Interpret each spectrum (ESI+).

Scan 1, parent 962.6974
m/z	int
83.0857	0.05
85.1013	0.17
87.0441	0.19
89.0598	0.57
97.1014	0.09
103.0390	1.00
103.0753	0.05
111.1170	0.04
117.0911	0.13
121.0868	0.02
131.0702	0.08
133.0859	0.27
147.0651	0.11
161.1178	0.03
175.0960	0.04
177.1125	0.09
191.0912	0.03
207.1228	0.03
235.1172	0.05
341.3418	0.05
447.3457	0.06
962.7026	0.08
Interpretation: Ion C48H100NO17+, likely [M+NH4]+ of C48H96O17; structure open. (p = 0.86). tR 6.1 min.
Fragment ions: m/z 83.0857 C6H11+; m/z 85.1013 C6H13+; m/z 87.0441 C4H7O2+; m/z 89.0598 C4H9O2+; m/z 97.1014 C7H13+; m/z 103.0390 C4H7O3+; m/z 103.0753 C5H11O2+; m/z 111.1170 C8H15+; m/z 117.0911 C6H13O2+; m/z 131.0702 C6H11O3+; m/z 133.0859 C6H13O3+; m/z 147.0651 C6H11O4+; m/z 177.1125 C8H17O4+; m/z 235.1172 C10H19O6+; m/z 341.3418 C22H45O2+; m/z 447.3457 C28H47O4+; m/z 962.7026 C48H100NO17+ precursor
Ranked candidates for C48H96O17 [M+NH4]+: CCCCCCCCCCCCCCCCCCOCCOCCOCCOCCOCCOCCOCCOCCOCCOCCOCCOCCOCCOCCOCC(=O)O (in silico), p=0.12; not listed, p=0.88

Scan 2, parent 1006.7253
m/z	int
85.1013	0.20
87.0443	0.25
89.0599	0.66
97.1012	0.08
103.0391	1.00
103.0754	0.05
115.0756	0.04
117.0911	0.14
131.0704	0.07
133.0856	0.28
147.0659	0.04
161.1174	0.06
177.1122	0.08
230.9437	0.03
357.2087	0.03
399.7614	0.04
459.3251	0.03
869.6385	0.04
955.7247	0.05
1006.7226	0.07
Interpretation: Ion C50H104NO18+, likely [M+NH4]+ of C50H100O18; structure open. (p = 0.84). tR 6.1 min.
Fragment ions: m/z 85.1013 C6H13+; m/z 87.0443 C4H7O2+; m/z 89.0599 C4H9O2+; m/z 97.1012 C7H13+; m/z 103.0391 C4H7O3+; m/z 103.0754 C5H11O2+; m/z 115.0756 C6H11O2+; m/z 117.0911 C6H13O2+; m/z 131.0704 C6H11O3+; m/z 133.0856 C6H13O3+; m/z 161.1174 C8H17O3+; m/z 177.1122 C8H17O4+; m/z 1006.7226 C50H104NO18+ precursor
Ranked candidates for C50H100O18 [M+NH4]+: CCCCCCCCCCCCCCCCCCOCCOCCOCCOCCOCCOCCOCCOCCOCCOCCOCCOCCOCCOCCOCCOCC(=O)O (in silico), p=0.13; not listed, p=0.87

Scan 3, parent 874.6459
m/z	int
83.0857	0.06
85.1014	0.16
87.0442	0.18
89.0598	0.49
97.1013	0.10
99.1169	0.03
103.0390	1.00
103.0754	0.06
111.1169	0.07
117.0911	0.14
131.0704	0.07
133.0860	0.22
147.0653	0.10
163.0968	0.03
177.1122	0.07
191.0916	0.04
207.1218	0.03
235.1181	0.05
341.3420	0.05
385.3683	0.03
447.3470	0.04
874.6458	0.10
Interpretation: Ion formula probably C44H92NO15+. (p = 0.56). tR 6.1 min.
Fragment ions: m/z 83.0857 C6H11+; m/z 85.1014 C6H13+; m/z 87.0442 C4H7O2+; m/z 89.0598 C4H9O2+; m/z 97.1013 C7H13+; m/z 103.0390 C4H7O3+; m/z 103.0754 C5H11O2+; m/z 111.1169 C8H15+; m/z 117.0911 C6H13O2+; m/z 131.0704 C6H11O3+; m/z 133.0860 C6H13O3+; m/z 147.0653 C6H11O4+; m/z 177.1122 C8H17O4+; m/z 191.0916 C8H15O5+; m/z 235.1181 C10H19O6+; m/z 341.3420 C22H45O2+; m/z 874.6458 C44H92NO15+ precursor
Ranked candidates for C44H88O15 [M+NH4]+: CCCCCCCCCCCCCCCCCCOCCOCCOCCOCCOCCOCCOCCOCCOCCOCCOCCOCCOCC(=O)O, p=0.44; not listed, p=0.56

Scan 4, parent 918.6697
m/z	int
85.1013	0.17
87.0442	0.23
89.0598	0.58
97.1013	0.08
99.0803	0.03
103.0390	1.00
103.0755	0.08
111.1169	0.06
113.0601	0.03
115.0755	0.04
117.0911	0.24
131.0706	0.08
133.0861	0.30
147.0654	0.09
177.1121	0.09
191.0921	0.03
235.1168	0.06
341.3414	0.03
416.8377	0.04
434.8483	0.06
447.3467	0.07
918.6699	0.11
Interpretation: Ion C46H96NO16+, likely [M+NH4]+ of C46H92O16; structure open. (p = 0.74). tR 6.1 min.
Fragment ions: m/z 85.1013 C6H13+; m/z 87.0442 C4H7O2+; m/z 89.0598 C4H9O2+; m/z 97.1013 C7H13+; m/z 103.0390 C4H7O3+; m/z 103.0755 C5H11O2+; m/z 111.1169 C8H15+; m/z 117.0911 C6H13O2+; m/z 131.0706 C6H11O3+; m/z 133.0861 C6H13O3+; m/z 147.0654 C6H11O4+; m/z 177.1121 C8H17O4+; m/z 235.1168 C10H19O6+; m/z 447.3467 C28H47O4+; m/z 918.6699 C46H96NO16+ precursor
Ranked candidates for C46H92O16 [M+NH4]+: CCCCCCCCCCCCCCCCCCOCCOCCOCCOCCOCCOCCOCCOCCOCCOCCOCCOCCOCCOCC(=O)O (in silico), p=0.13; not listed, p=0.87

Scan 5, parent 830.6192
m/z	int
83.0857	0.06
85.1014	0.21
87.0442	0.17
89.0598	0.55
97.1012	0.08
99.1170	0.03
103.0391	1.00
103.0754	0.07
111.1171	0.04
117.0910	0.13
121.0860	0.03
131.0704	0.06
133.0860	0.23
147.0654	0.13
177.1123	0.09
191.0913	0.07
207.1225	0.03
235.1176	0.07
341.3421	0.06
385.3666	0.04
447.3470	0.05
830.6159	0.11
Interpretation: [M+NH4]+ of C42H84O14; a weak lead is CCCCCCCCCCCCCCCCCCOCCOCCOCCOCCOCCOCCOCCOCCOCCOCCOCCOCC(=O)O or something close to it. (p = 0.51). tR 6.1 min.
Fragment ions: m/z 83.0857 C6H11+; m/z 85.1014 C6H13+; m/z 87.0442 C4H7O2+; m/z 89.0598 C4H9O2+; m/z 97.1012 C7H13+; m/z 103.0391 C4H7O3+; m/z 103.0754 C5H11O2+; m/z 111.1171 C8H15+; m/z 117.0910 C6H13O2+; m/z 131.0704 C6H11O3+; m/z 133.0860 C6H13O3+; m/z 147.0654 C6H11O4+; m/z 177.1123 C8H17O4+; m/z 191.0913 C8H15O5+; m/z 235.1176 C10H19O6+; m/z 341.3421 C22H45O2+; m/z 447.3470 C28H47O4+; m/z 830.6159 C42H88NO14+ precursor
Ranked candidates for C42H84O14 [M+NH4]+: CCCCCCCCCCCCCCCCCCOCCOCCOCCOCCOCCOCCOCCOCCOCCOCCOCCOCC(=O)O, p=0.41; not listed, p=0.59

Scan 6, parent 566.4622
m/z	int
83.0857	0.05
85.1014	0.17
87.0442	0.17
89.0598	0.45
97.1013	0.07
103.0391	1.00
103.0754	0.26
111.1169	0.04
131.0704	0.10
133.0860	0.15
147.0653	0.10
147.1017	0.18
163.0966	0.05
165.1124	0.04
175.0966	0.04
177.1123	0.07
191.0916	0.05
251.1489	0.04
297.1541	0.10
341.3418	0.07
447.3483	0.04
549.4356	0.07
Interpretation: Ion C30H64NO8+, likely [M+NH4]+ of C30H60O8; structure open. (p = 0.88). tR 6.1 min.
Fragment ions: m/z 83.0857 C6H11+; m/z 85.1014 C6H13+; m/z 87.0442 C4H7O2+; m/z 97.1013 C7H13+; m/z 103.0391 C4H7O3+; m/z 103.0754 C5H11O2+; m/z 131.0704 C6H11O3+; m/z 147.0653 C6H11O4+; m/z 147.1017 C7H15O3+; m/z 163.0966 C7H15O4+; m/z 165.1124 C7H17O4+; m/z 175.0966 C8H15O4+; m/z 191.0916 C8H15O5+; m/z 251.1489 C11H23O6+; m/z 297.1541 C12H25O8+; m/z 341.3418 C22H45O2+; m/z 549.4356 C30H61O8+ loss of NH3
Ranked candidates for C30H60O8 [M+NH4]+: CCCCCCCCCCCCCCCCCCOCCOCCOCCOCCOCCOCC(=O)O, p=0.44; CC(C)CCCCCCCCCCCCCCCOCCOCCOCCOCCOCCOCC(=O)O, p=0.09; not listed, p=0.47

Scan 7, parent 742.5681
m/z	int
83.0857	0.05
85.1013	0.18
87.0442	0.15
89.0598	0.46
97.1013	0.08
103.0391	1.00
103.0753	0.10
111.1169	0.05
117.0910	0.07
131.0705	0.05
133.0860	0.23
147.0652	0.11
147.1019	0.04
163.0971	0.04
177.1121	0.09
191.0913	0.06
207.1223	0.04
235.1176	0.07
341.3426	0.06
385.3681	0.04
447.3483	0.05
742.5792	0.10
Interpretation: [M+NH4]+ of C38H76O12; a weak lead is CCCCCCCCCCCCCCCCCCOCCOCCOCCOCCOCCOCCOCCOCCOCCOCC(=O)O or something close to it. (p = 0.56). tR 6.1 min.
Fragment ions: m/z 83.0857 C6H11+; m/z 85.1013 C6H13+; m/z 87.0442 C4H7O2+; m/z 89.0598 C4H9O2+; m/z 97.1013 C7H13+; m/z 103.0391 C4H7O3+; m/z 103.0753 C5H11O2+; m/z 111.1169 C8H15+; m/z 117.0910 C6H13O2+; m/z 131.0705 C6H11O3+; m/z 133.0860 C6H13O3+; m/z 147.0652 C6H11O4+; m/z 177.1121 C8H17O4+; m/z 191.0913 C8H15O5+; m/z 207.1223 C9H19O5+; m/z 235.1176 C10H19O6+; m/z 341.3426 C22H45O2+
Ranked candidates for C38H76O12 [M+NH4]+: CCCCCCCCCCCCCCCCCCOCCOCCOCCOCCOCCOCCOCCOCCOCCOCC(=O)O, p=0.56; not listed, p=0.44

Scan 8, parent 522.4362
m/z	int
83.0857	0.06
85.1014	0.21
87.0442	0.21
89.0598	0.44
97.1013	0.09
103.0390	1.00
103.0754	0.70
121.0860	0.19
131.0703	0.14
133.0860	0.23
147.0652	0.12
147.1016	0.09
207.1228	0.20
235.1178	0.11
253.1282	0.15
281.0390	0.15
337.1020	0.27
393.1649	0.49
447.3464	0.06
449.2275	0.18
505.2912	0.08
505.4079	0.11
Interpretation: [M+NH4]+ of C28H56O7; a weak lead is CCCCCCCCCCCCCCCCCCOCCOCCOCCOCCOCC(=O)O or something close to it. (p = 0.50). tR 6.1 min.
Fragment ions: m/z 83.0857 C6H11+; m/z 85.1014 C6H13+; m/z 87.0442 C4H7O2+; m/z 97.1013 C7H13+; m/z 103.0390 C4H7O3+; m/z 103.0754 C5H11O2+; m/z 121.0860 C5H13O3+; m/z 131.0703 C6H11O3+; m/z 147.0652 C6H11O4+; m/z 147.1016 C7H15O3+; m/z 207.1228 C9H19O5+; m/z 235.1178 C10H19O6+; m/z 253.1282 C10H21O7+; m/z 505.4079 C28H57O7+ loss of NH3
Ranked candidates for C28H56O7 [M+NH4]+: CCCCCCCCCCCCCCCCCCOCCOCCOCCOCCOCC(=O)O, p=0.34; not listed, p=0.66

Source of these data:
Organism or sample type: Amycolatopsis
Acquired on: Q-Exactive
Study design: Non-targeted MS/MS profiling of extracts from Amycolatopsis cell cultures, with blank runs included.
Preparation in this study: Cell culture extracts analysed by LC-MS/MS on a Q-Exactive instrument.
Method: Q-Exactive LC-MS/MS
Material: cell culture extract
Title: Amycolatopsis Extracts
